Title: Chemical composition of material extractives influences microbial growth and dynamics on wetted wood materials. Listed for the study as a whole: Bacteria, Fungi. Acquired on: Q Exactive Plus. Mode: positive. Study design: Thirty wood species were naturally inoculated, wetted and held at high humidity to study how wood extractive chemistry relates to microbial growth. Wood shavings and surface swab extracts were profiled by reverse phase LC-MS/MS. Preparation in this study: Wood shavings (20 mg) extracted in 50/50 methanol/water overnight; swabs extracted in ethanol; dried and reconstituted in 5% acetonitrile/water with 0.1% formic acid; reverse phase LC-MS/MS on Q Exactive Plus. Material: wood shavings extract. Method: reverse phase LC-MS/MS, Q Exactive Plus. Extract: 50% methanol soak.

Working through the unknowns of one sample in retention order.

{"spectrum_id": "F1", "selected_ion_mz": 229.1797, "z": "1+", "rt_sec": 459, "MZ": [69.0334,69.0697,95.0852,107.0856,108.0439,109.1012,125.0960,126.0992,149.0597,150.0625,150.0995], "int": [14,2,2,2,3,2,100,13,2,1,2], "ion": ["C4H5O+","","","","","","C8H13O+","","","",""]}
Interpretation: Tentative composition C13H25O3+. Estimated probability 0.87.
Structure candidates for C13H24O3 [M+H]+, most likely first: 10% 2-methyl-5-prop-2-enyl-5-(1-propoxyethyl)-1,3-dioxane, C=CCC1(C(C)OCCC)COC(C)OC1; 9% C=CCC1(C(C)OC)COC(C(C)C)OC1; 5% CCC(C)C(O)C1COC2(C)OCC1C2C (in silico); 76% none of these

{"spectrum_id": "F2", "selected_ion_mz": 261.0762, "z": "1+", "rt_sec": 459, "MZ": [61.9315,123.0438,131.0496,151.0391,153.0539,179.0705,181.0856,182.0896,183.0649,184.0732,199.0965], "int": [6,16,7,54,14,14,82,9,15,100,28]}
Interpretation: Tentative formulas, best first: C14H13O5+ (81% of fragment height). If right, neutral C14H12O5, [M+H]+. Assuming C14H13O5+: peaks explained: 179.0705 C10H11O3+, 153.0539 C8H9O3+, 151.0391 C8H7O3+, 131.0496 C9H7O+, 123.0438 C7H7O2+. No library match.

{"spectrum_id": "F3", "selected_ion_mz": 190.0496, "z": "1+", "rt_sec": 463, "MZ": [59.0491,88.8718,91.8979,105.9626,131.0486,136.0014,144.0442,147.0433,147.8198,149.0234,149.0447,149.0590,149.9517,161.1324,162.0547,163.0577,184.1837,190.0496], "int": [4,1,1,4,1,1,2,1,1,11,1,2,2,1,82,2,1,100], "ion": ["","","","","","","","","","C8H5O3+ loss of C2H3N","","","","","C9H8NO2+ loss of CO","","","precursor"]}
Interpretation: Ion C10H8NO3+, likely [M+H]+ of C10H7NO3; structure open. Estimated probability 0.87.
Structure candidates for C10H7NO3 [M+H]+, most likely first: 44% Kynurenic acid, O=C(O)c1cc(=O)c2ccccc2[nH]1; 56% none of these

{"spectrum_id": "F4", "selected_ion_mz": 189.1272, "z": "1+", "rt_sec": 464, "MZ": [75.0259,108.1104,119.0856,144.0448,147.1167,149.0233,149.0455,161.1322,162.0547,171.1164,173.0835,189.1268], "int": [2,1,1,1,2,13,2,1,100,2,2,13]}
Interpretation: Composition C13H17O+; not identified further. This scan alone may not settle the call. Much of the strong signal is not assigned to this ion.

{"spectrum_id": "F5", "selected_ion_mz": 195.1376, "z": "1+", "rt_sec": 464, "MZ": [61.9006,71.0127,72.9369,81.0334,84.9374,89.0596,93.0698,107.0855,113.9636,121.0650,121.1019,125.9642,135.0437,135.0807,149.0230,149.1320,151.0390,159.1172,160.9909,163.0410,163.0752,177.0911,177.1272,177.1628,195.1377], "int": [3,6,6,28,4,20,5,7,27,8,4,5,7,10,9,6,7,7,6,4,70,21,100,5,72], "ion": ["","C3H3O2+","","C5H5O+","","","C7H9+","C8H11+ loss of C4H8O2","","C8H9O+ loss of C4H10O","C9H13+ loss of C3H6O2","","","C9H11O+ loss of C3H8O","","C11H17+ loss of CH2O2","","C12H15+ loss of 2 H2O","","","","","C12H17O+ loss of H2O","","precursor"]}
Interpretation: Ion C12H19O2+, likely [M+H]+ of C12H18O2; structure open. Estimated probability 0.86.
Structure candidates for C12H18O2 [M+H]+, most likely first: 38% Sedanolide, CCCCC1OC(=O)C2=CCCCC21; 13% 6,10-dimethyl-3-methylidene-1-oxaspiro[4.5]decan-2-one, C=C1CC2(OC1=O)C(C)CCCC2C; 7% 9-hydroxy-6,10-dimethylspiro[4.5]dec-2-en-4-one, CC1CCC(O)C(C)C12CC=CC2=O; 42% none of these

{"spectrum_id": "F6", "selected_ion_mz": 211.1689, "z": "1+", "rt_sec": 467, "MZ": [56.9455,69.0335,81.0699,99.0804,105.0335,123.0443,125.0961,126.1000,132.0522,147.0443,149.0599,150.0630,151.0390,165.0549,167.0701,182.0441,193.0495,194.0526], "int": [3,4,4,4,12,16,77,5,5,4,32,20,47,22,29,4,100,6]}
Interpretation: Composition C13H23O2+; not identified further. This scan alone may not settle the call. Much of the strong signal is not assigned to this ion.

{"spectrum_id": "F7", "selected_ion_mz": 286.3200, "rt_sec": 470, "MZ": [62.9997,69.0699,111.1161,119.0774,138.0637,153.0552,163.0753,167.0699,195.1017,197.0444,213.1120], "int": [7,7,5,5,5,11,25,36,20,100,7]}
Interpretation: By mass alone: 69.0699 C5H9+. Formula: undetermined. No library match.

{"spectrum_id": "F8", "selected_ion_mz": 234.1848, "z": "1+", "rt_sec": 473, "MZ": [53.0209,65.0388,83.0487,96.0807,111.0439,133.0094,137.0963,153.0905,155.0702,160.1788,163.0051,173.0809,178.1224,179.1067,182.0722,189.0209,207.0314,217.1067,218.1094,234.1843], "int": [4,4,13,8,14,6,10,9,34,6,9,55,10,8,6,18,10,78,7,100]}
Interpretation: Composition C15H24NO+; not identified further. This ion alone may not settle the call. Much of the strong signal is not assigned to this ion.

{"spectrum_id": "F9", "selected_ion_mz": 487.1585, "z": "1+", "rt_sec": 474, "MZ": [63.0075,88.0677,119.0491,123.0439,126.0861,130.0467,137.0595,139.0387,147.0438,151.0390,151.0750,161.0591,163.0389,165.0543,175.0385,177.0544,179.0700,193.0493,203.0694,207.0646,208.0667,217.0501,287.0898,299.0908,359.1718,387.1963,389.2690,411.1396], "int": [1,1,20,39,1,1,100,10,78,2,2,7,26,17,3,2,38,13,4,7,2,3,3,14,2,2,2,2], "ion": ["","","C8H7O+","C7H7O2+","","","C8H9O2+","C7H7O3+","C9H7O2+","","","C10H9O2+","C9H7O3+","C9H9O3+","","","C10H11O3+","C10H9O4+","","C11H11O4+","","","","C17H15O5+","","","",""]}
Interpretation: Ion C25H27O10+, likely [M+H]+ of C25H26O10; structure open. Class: Flavonoids. Estimated probability 0.86.

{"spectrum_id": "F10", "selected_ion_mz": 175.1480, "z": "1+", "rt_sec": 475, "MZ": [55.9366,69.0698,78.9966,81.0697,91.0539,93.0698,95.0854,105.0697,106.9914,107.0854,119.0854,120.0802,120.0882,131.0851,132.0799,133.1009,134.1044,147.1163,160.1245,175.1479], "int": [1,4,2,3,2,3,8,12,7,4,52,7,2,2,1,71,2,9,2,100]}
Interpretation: Losses from the precursor: C2H4 to 147.1163, C3H6 to 133.1009, C4H8 to 119.0854. Tentative formulas, best first: C13H19+ (76% of fragment height). Assuming C13H19+: assigned ions: 147.1163 C11H15+, 133.1009 C10H13+, 119.0854 C9H11+, 107.0854 C8H11+, 105.0697 C8H9+, 95.0854 C7H11+, 81.0697 C6H9+, 69.0698 C5H9+. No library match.

{"spectrum_id": "F11", "selected_ion_mz": 417.1176, "z": "1+", "rt_sec": 476, "MZ": [50.9881,98.0365,118.8336,123.0438,127.0386,128.0691,139.0388,147.0439,151.0390,165.0543,167.0716,247.0604,261.0761,266.1030,273.0743,340.0178,342.6888], "int": [1,2,2,26,3,2,100,11,9,12,2,2,12,9,4,2,2], "ion": ["","","","C7H7O2+","","","C7H7O3+","C9H7O2+","C8H7O3+","C9H9O3+","","","C14H13O5+","","C15H13O5+","",""]}
Interpretation: [M+H]+ of C21H20O9; best candidate, uncertain: Oc1cc(O)c(CC(O)C(c2ccc(O)c(O)c2)c2c(O)cc(O)cc2O)c(O)c1. Estimated probability 0.69.
Structure candidates for C21H20O9 [M+H]+, most likely first: 69% Oc1cc(O)c(CC(O)C(c2ccc(O)c(O)c2)c2c(O)cc(O)cc2O)c(O)c1; 31% none of these

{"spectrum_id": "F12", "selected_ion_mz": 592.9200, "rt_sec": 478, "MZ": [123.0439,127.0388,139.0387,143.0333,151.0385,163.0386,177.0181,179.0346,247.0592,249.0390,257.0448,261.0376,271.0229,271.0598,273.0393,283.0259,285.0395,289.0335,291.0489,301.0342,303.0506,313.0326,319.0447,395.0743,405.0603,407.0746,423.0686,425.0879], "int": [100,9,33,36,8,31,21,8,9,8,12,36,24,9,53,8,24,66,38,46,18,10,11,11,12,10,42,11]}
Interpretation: By mass alone: 127.0388 C6H7O3+, 123.0439 C7H7O2+. Formula: undetermined. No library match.

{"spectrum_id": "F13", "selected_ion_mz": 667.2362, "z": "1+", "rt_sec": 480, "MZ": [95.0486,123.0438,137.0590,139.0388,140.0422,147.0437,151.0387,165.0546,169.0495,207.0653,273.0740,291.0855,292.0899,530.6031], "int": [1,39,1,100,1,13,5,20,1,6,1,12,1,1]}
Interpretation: Tentative formulas, best first: C35H39O13+ (92% of fragment height); C33H40NaO13+ (95% of fragment height). If right, neutral C35H38O13, [M+H]+. Assuming C35H39O13+: assigned ions: 291.0855 C15H15O6+, 207.0653 C11H11O4+, 165.0546 C9H9O3+, 151.0387 C8H7O3+, 147.0437 C9H7O2+, 139.0388 C7H7O3+, 123.0438 C7H7O2+. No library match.

{"spectrum_id": "F14", "selected_ion_mz": 306.1100, "rt_sec": 482, "MZ": [110.8449,123.0438,139.0390,151.0388,163.0388,187.0390,205.0495,237.8047,289.0688], "int": [4,100,27,16,28,5,7,4,16], "ion": ["","C7H7O2+","C7H7O3+","C8H7O3+","C9H7O3+","C11H7O3+","","",""]}
Interpretation: Tentative composition C17H17NNaO3+. This ion alone may not settle the call. Estimated probability 0.84.

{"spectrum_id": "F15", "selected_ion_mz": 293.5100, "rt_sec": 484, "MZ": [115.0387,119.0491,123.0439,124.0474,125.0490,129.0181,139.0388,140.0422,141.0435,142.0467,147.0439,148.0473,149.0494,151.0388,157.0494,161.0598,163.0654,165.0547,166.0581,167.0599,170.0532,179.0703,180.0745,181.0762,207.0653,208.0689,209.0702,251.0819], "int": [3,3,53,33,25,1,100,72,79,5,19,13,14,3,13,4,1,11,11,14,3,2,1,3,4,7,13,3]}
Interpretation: Formula: undetermined. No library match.

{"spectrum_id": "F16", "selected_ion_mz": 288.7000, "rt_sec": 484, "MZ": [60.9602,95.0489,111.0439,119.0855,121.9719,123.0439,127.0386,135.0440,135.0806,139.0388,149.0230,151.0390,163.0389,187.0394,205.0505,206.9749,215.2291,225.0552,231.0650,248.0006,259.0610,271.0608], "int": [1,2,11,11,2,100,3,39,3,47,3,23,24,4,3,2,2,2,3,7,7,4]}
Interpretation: Formula: undetermined. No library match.

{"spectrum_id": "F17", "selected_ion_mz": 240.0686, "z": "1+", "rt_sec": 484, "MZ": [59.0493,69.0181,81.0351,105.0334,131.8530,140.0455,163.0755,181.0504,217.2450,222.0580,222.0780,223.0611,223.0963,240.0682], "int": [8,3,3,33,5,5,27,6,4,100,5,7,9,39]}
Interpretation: Losses from the precursor: H2O to 222.0580. Tentative formulas, best first: C11H14NO3S+ (54% of fragment height). If right, neutral C11H13NO3S, [M+H]+. Assuming C11H14NO3S+: fragment formulas: 222.0580 C11H12NO2S+, 163.0755 C10H11O2+, 105.0334 C7H5O+, 59.0493 C3H7O+. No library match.

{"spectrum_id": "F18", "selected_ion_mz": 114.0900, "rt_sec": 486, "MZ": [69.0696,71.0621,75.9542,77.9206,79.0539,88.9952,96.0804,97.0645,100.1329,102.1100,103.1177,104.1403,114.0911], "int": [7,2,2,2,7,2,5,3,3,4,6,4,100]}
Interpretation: Ion C6H12NO+, likely [M+H]+ of C6H11NO; structure open.

{"spectrum_id": "F19", "selected_ion_mz": 197.1171, "z": "1+", "rt_sec": 487, "MZ": [51.9202,81.0696,91.0539,93.0333,93.0697,95.0849,107.0854,111.0440,113.9636,125.0596,133.1007,135.1166,137.0596,147.0439,151.0387,151.0754,153.0536,161.0963,161.1311,179.0704,179.1068,187.0910,197.1165], "int": [6,13,11,16,10,11,29,11,36,61,33,71,29,7,81,9,50,37,8,42,100,7,77], "ion": ["","C6H9+","C7H7+","C6H5O+","C7H9+","C7H11+","C8H11+ loss of C3H6O3","C6H7O2+ loss of C5H10O","","C7H9O2+ loss of C4H8O","C10H13+ loss of CH2O2 + H2O","C10H15+ loss of CH2O3","C8H9O2+ loss of C3H8O","","","C9H11O2+ loss of C2H6O","C8H9O3+ loss of C3H8","C11H13O+ loss of 2 H2O","","","C11H15O2+ loss of H2O","","precursor"]}
Interpretation: Tentative composition C11H17O3+. Estimated probability 0.83.
